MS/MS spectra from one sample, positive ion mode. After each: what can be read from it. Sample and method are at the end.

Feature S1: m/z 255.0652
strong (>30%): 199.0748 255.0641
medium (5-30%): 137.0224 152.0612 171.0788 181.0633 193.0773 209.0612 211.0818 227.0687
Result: The ion is C15H11O4+. Retention 3.3 min.

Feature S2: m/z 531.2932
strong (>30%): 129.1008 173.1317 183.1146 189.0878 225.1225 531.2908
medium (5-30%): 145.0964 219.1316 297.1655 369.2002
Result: Low-mass fragments fit 173.1317 C13H17+, 145.0964 C6H13N2O2+. Retention 3.0 min.

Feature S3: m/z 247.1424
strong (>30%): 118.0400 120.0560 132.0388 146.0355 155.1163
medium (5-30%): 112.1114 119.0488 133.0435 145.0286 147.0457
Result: Low-mass fragments fit 112.1114 C7H14N+. Retention 3.2 min.

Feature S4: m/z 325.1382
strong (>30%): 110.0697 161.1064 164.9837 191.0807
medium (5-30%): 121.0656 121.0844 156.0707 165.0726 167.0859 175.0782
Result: Tentative composition C15H21N2O6+. The call may need more than this one scan. Retention 2.9 min.

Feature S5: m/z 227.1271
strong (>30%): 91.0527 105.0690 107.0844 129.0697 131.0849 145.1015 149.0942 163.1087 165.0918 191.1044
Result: [M+H]+ of C12H18O4; best candidate, uncertain: 12-hydroxyjasmonic acid, O=C(O)CC1CCC(=O)C1CC=CCCO. Retention 2.9 min.

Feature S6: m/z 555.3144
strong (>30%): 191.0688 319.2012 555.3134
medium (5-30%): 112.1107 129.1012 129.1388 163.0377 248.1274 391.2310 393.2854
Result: Likely formula C30H42N4O6 ([M+H]+, ion C30H43N4O6+). A better scan would help confirm this. (p = 0.83). Retention 3.1 min.
Peaks: 129.1012 C6H13N2O+; 129.1388 C7H17N2+; 163.0377 C9H7O3+; 191.0688 C11H11O3+; 248.1274 C14H18NO3+; 319.2012 C18H27N2O3+; 391.2310 C20H31N4O4+; 393.2854 C21H37N4O3+; 555.3134 C30H43N4O6+ (precursor)

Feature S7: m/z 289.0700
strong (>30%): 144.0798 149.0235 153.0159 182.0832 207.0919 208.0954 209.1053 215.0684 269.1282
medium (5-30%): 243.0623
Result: Tentatively Dihydrokaempferol, O=C1c2c(O)cc(O)cc2OC(c2ccc(O)cc2)C1O or a related isomer (C15H12O6, [M+H]+). Much of the strong signal is not assigned to this ion. Retention 3.0 min.

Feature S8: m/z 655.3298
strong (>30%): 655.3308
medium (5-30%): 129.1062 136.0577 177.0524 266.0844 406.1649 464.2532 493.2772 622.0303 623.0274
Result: Losses from the precursor: C6H10O5 to 493.2772. Retention 2.3 min.

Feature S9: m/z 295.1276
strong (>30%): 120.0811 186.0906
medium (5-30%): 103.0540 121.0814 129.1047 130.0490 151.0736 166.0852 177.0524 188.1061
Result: [M+H]+ of C14H18N2O5; best candidate, uncertain: Glutamylphenylalanine, NC(CCC(=O)NC(Cc1ccccc1)C(=O)O)C(=O)O. (p = 0.56). Retention 2.5 min.
Peaks: 103.0540 C8H7+; 120.0811 C8H10N+; 130.0490 C5H8NO3+; 166.0852 C9H12NO2+; 186.0906 C12H12NO+; 188.1061 C12H14NO+
Structure candidates for C14H18N2O5 [M+H]+, most likely first: Glutamylphenylalanine, NC(CCC(=O)NC(Cc1ccccc1)C(=O)O)C(=O)O 0.56; none of these 0.44

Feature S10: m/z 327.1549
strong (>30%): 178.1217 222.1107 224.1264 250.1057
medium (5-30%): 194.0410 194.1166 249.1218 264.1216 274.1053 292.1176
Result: Likely formula C15H22N2O6 ([M+H]+, ion C15H23N2O6+). (p = 0.74). Retention 3.6 min.
Peaks: 178.1217 C11H16NO+; 194.1166 C11H16NO2+; 222.1107 C12H16NO3+; 224.1264 C12H18NO3+; 249.1218 C13H17N2O3+ (loss of C2H6O3); 250.1057 C13H16NO4+ (loss of C2H7NO2); 264.1216 C14H18NO4+ (loss of CH5NO2); 274.1053 C15H16NO4+ (loss of 2 H2O + NH3); 292.1176 C15H18NO5+ (loss of H2O + NH3)

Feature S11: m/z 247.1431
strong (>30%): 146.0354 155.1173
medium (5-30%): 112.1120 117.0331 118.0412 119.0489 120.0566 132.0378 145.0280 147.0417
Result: Formula candidates: C14H19N2O2+ (67% of fragment height). Under C14H19N2O2+: peaks explained: 155.1173 C8H15N2O+, 145.0280 C9H5O2+, 119.0489 C8H7O+, 117.0331 C8H5O+, 112.1120 C7H14N+. Retention 3.3 min.

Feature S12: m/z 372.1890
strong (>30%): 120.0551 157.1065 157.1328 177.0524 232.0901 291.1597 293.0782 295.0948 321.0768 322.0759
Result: Low-mass fragments fit 120.0551 C6H6N3+. Retention 2.9 min.

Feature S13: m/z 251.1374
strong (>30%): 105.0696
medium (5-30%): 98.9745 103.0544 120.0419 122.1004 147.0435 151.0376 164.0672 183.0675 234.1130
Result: Tentative composition C13H19N2O3+. (p = 0.53). Retention 2.2 min.
Peaks: 103.0544 C8H7+; 105.0696 C8H9+; 147.0435 C9H7O2+; 151.0376 C8H7O3+; 183.0675 C12H9NO+•; 234.1130 C13H16NO3+ (loss of NH3)

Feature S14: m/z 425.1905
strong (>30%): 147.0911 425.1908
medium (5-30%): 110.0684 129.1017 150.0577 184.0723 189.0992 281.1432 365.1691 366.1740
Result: Losses from the precursor: C2H4O2 to 365.1691. Low-mass fragments fit 147.0911 C9H11N2+. Retention 3.3 min.

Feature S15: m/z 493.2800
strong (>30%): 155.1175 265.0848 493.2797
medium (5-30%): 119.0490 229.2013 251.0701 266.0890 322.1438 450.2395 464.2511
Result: Tentatively O=C1C2c3cc(ccc3OC2c2ccc(O)cc2)C2CC(O)=NCCCN1CCCCNCCCN2 or a related isomer (C28H36N4O4, [M+H]+). (p = 0.51). Retention 3.2 min.
Peaks: 119.0490 C8H7O+; 155.1175 C8H15N2O+; 229.2013 C11H25N4O+; 251.0701 C16H11O3+; 265.0848 C17H13O3+; 322.1438 C20H20NO3+; 450.2395 C26H32N3O4+ (loss of C2H5N); 464.2511 C27H34N3O4+ (loss of CH3N); 493.2797 C28H37N4O4+ (precursor)
Structure candidates for C28H36N4O4 [M+H]+, most likely first: O=C1C2c3cc(ccc3OC2c2ccc(O)cc2)C2CC(O)=NCCCN1CCCCNCCCN2 0.35; O=C1CC2NCCCNCCCCN(CCCN1)C(=O)C=Cc1ccc(O)c(c1)Oc1ccc2cc1 0.12; O=C1CC2NCCCNCCCCN(CCCN1)C(=O)C1c3c(cccc32)OC1c1ccc(O)cc1 0.11; O=C1CC2NCCCCNCCCN(CCCN1)C(=O)C1c3cc2ccc3OC1c1ccc(O)cc1 0.06; none of these 0.36

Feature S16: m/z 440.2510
strong (>30%): 147.0436 184.0736 206.1168 277.1898 294.2162
medium (5-30%): 129.0998 136.0732 148.0458 295.2231 440.2472
Result: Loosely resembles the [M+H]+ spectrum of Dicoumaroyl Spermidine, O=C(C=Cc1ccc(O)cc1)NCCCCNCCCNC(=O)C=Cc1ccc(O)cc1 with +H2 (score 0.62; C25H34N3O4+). Retention 3.7 min.

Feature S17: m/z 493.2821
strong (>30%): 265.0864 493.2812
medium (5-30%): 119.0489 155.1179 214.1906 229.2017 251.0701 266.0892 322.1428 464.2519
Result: Tentatively O=C1C2c3cc(ccc3OC2c2ccc(O)cc2)C2CC(O)=NCCCN1CCCCNCCCN2 or a related isomer (C28H36N4O4, [M+H]+). (p = 0.51). Retention 3.3 min.
Peaks: 119.0489 C8H7O+; 155.1179 C8H15N2O+; 214.1906 C11H24N3O+; 229.2017 C11H25N4O+; 251.0701 C16H11O3+; 265.0864 C17H13O3+; 322.1428 C20H20NO3+; 464.2519 C27H34N3O4+ (loss of CH3N); 493.2812 C28H37N4O4+ (precursor)
Structure candidates for C28H36N4O4 [M+H]+, most likely first: O=C1C2c3cc(ccc3OC2c2ccc(O)cc2)C2CC(O)=NCCCN1CCCCNCCCN2 0.35; O=C1CC2NCCCNCCCCN(CCCN1)C(=O)C=Cc1ccc(O)c(c1)Oc1ccc2cc1 0.12; O=C1CC2NCCCNCCCCN(CCCN1)C(=O)C1c3c(cccc32)OC1c1ccc(O)cc1 0.11; O=C1CC2NCCCCNCCCN(CCCN1)C(=O)C1c3cc2ccc3OC1c1ccc(O)cc1 0.06; none of these 0.36

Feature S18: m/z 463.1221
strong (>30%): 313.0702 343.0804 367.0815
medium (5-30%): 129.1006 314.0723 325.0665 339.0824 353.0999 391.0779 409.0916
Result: Losses from the precursor: 3 H2O to 409.0916. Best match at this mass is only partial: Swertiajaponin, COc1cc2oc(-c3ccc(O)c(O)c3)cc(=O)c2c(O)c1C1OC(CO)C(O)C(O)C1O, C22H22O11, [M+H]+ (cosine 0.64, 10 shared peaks). Retention 3.6 min.

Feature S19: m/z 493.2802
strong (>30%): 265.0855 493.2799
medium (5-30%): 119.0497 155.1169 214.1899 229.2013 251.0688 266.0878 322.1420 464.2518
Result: Tentatively O=C1C2c3cc(ccc3OC2c2ccc(O)cc2)C2CC(O)=NCCCN1CCCCNCCCN2 or a related isomer (C28H36N4O4, [M+H]+). (p = 0.51). Retention 3.2 min.
Peaks: 119.0497 C8H7O+; 155.1169 C8H15N2O+; 214.1899 C11H24N3O+; 229.2013 C11H25N4O+; 251.0688 C16H11O3+; 265.0855 C17H13O3+; 322.1420 C20H20NO3+; 464.2518 C27H34N3O4+ (loss of CH3N); 493.2799 C28H37N4O4+ (precursor)
Structure candidates for C28H36N4O4 [M+H]+, most likely first: O=C1C2c3cc(ccc3OC2c2ccc(O)cc2)C2CC(O)=NCCCN1CCCCNCCCN2 0.35; O=C1CC2NCCCNCCCCN(CCCN1)C(=O)C=Cc1ccc(O)c(c1)Oc1ccc2cc1 0.12; O=C1CC2NCCCNCCCCN(CCCN1)C(=O)C1c3c(cccc32)OC1c1ccc(O)cc1 0.11; O=C1CC2NCCCCNCCCN(CCCN1)C(=O)C1c3cc2ccc3OC1c1ccc(O)cc1 0.06; none of these 0.36

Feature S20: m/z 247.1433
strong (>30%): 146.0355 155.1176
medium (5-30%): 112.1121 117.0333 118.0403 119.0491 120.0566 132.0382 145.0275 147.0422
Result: Formula candidates: C14H19N2O2+ (65% of fragment height). Under C14H19N2O2+: main product ions: 155.1176 C8H15N2O+, 145.0275 C9H5O2+, 119.0491 C8H7O+, 117.0333 C8H5O+, 112.1121 C7H14N+. Retention 3.4 min.

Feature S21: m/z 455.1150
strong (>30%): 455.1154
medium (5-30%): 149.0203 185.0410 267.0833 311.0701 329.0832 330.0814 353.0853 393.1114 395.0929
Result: Losses from the precursor: C2H4O2 to 395.0929. Retention 2.7 min.

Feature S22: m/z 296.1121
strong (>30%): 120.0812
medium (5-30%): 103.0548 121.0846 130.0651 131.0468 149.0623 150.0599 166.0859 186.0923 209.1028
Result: Likely formula C14H17NO6 ([M+H]+, ion C14H18NO6+). (p = 0.74). Retention 3.1 min.
Peaks: 103.0548 C8H7+; 120.0812 C8H10N+; 130.0651 C9H8N+; 166.0859 C9H12NO2+

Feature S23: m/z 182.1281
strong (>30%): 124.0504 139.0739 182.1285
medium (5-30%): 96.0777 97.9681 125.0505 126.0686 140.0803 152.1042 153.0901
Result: Likely formula C9H15N3O ([M+H]+, ion C9H16N3O+). A better scan would help confirm this. (p = 0.92). Retention 2.8 min.
Peaks: 124.0504 C5H6N3O+ (loss of C4H10); 139.0739 C6H9N3O+•; 153.0901 C7H11N3O+•; 182.1285 C9H16N3O+ (precursor)

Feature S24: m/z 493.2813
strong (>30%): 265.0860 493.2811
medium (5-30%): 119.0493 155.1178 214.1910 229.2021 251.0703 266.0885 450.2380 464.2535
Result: Tentatively O=C1C2c3cc(ccc3OC2c2ccc(O)cc2)C2CC(O)=NCCCN1CCCCNCCCN2 or a related isomer (C28H36N4O4, [M+H]+). (p = 0.51). Retention 3.3 min.
Peaks: 119.0493 C8H7O+; 155.1178 C8H15N2O+; 214.1910 C11H24N3O+; 229.2021 C11H25N4O+; 251.0703 C16H11O3+; 265.0860 C17H13O3+; 450.2380 C26H32N3O4+ (loss of C2H5N); 464.2535 C27H34N3O4+ (loss of CH3N); 493.2811 C28H37N4O4+ (precursor)
Structure candidates for C28H36N4O4 [M+H]+, most likely first: O=C1C2c3cc(ccc3OC2c2ccc(O)cc2)C2CC(O)=NCCCN1CCCCNCCCN2 0.35; O=C1CC2NCCCNCCCCN(CCCN1)C(=O)C=Cc1ccc(O)c(c1)Oc1ccc2cc1 0.12; O=C1CC2NCCCNCCCCN(CCCN1)C(=O)C1c3c(cccc32)OC1c1ccc(O)cc1 0.11; O=C1CC2NCCCCNCCCN(CCCN1)C(=O)C1c3cc2ccc3OC1c1ccc(O)cc1 0.06; none of these 0.36

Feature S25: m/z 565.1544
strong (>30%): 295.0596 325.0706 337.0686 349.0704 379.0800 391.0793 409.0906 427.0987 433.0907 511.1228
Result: The ion is C26H29O14+. (p = 1.00). Retention 3.4 min.
Peaks: 295.0596 C17H11O5+; 325.0706 C18H13O6+; 337.0686 C19H13O6+; 427.0987 C22H19O9+; 433.0907 C24H17O8+; 511.1228 C26H23O11+ (loss of 3 H2O)

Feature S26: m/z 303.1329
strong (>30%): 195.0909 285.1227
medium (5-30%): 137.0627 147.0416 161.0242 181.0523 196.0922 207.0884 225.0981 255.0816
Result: [M+H]+ of C16H18N2O4; best candidate, uncertain: Aspergillspin B, OCC(O)C(O)CC(O)c1nccc2c1[nH]c1ccccc12. (p = 0.57). Retention 2.1 min.
Peaks: 195.0909 C13H11N2+; 207.0884 C11H13NO3+•; 285.1227 C16H17N2O3+ (loss of H2O)
Structure candidates for C16H18N2O4 [M+H]+, most likely first: Aspergillspin B, OCC(O)C(O)CC(O)c1nccc2c1[nH]c1ccccc12 0.57; none of these 0.43

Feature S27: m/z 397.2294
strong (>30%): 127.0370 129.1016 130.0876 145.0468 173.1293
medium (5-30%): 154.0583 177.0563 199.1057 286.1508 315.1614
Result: Not annotated. Retention 2.1 min.

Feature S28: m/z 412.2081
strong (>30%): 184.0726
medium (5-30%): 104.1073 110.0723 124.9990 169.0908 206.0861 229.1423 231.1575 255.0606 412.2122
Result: Tentative composition C17H35NO8P+. (p = 0.56). Retention 3.4 min.
Peaks: 104.1073 C5H14NO+; 124.9990 C2H6O4P+; 184.0726 C5H15NO4P+; 229.1423 C12H21O4+; 231.1575 C12H23O4+; 255.0606 C8H16O7P+; 412.2122 C17H35NO8P+ (precursor)

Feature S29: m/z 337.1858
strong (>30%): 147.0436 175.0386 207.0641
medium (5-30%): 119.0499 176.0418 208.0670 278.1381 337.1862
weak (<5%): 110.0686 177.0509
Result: [M+H]+ of C16H24N4O4; best candidate, uncertain: Sinapoylagmatine, COc1cc(C=CC(=O)NCCCCN=C(N)N)cc(OC)c1O. Class: Cinnamic acids and derivatives. (p = 0.64). Retention 3.0 min.
Peaks: 147.0436 C9H7O2+; 175.0386 C10H7O3+; 207.0641 C11H11O4+; 278.1381 C15H20NO4+ (loss of CH5N3); 337.1862 C16H25N4O4+ (precursor)
Structure candidates for C16H24N4O4 [M+H]+, most likely first: Sinapoylagmatine, COc1cc(C=CC(=O)NCCCCN=C(N)N)cc(OC)c1O 0.64; none of these 0.36

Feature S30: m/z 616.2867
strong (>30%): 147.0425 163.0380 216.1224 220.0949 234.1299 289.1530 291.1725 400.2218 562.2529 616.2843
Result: Likely formula C31H41N3O10 ([M+H]+, ion C31H42N3O10+). A better scan would help confirm this. (p = 0.81). Retention 3.6 min.
Peaks: 147.0425 C7H5N3O+•; 163.0380 C9H7O3+; 216.1224 C10H18NO4+; 220.0949 C12H14NO3+; 289.1530 C16H21N2O3+; 291.1725 C21H23O+; 400.2218 C22H30N3O4+; 562.2529 C31H36N3O7+ (loss of 3 H2O); 616.2843 C31H42N3O10+ (precursor)
Structure candidates for C31H41N3O10 [M+H]+, most likely first: O=C(C=Cc1ccc(O)cc1)NCCCN(CCCCNCC(=O)C(O)C(O)C(O)CO)C(=O)C=Cc1ccc(O)c(O)c1 (in silico) 0.10; none of these 0.90

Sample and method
Organism listed for the study: Mus musculus
Acquired on: maXis
Preparation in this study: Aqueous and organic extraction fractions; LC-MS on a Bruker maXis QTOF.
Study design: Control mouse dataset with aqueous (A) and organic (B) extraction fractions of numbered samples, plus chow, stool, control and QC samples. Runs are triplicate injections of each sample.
Extract: aqueous
Material: chow diet
Study: Mouse dataset
Repository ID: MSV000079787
